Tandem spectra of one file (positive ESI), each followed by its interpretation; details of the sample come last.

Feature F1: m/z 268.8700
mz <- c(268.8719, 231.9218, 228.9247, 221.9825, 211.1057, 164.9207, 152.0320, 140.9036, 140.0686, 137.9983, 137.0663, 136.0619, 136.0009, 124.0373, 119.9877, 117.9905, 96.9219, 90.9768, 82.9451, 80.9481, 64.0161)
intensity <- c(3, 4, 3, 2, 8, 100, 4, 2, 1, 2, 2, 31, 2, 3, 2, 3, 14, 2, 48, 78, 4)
Reads as inorganic or metal-containing ion. Confidence 0.80. Eluted at 17 s.

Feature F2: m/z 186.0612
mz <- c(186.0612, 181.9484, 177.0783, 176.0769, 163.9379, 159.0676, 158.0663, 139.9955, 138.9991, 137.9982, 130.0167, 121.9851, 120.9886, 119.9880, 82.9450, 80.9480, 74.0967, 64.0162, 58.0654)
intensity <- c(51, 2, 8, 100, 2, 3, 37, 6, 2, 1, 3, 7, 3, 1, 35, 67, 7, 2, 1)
Precursor loses CO to 158.0663. Eluted at 17 s.

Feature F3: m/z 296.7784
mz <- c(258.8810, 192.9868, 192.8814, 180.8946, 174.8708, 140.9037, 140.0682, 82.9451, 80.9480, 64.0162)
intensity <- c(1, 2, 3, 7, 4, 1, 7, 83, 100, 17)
Reads as inorganic or metal-containing ion. Confidence 0.80. Eluted at 18 s.

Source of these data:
Source given for the study: environmental samples
Acquired on: Q Exactive
Preparation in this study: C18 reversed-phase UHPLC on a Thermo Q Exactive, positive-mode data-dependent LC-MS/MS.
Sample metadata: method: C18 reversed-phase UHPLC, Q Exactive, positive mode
Data set: EMP 500 Metabolomics
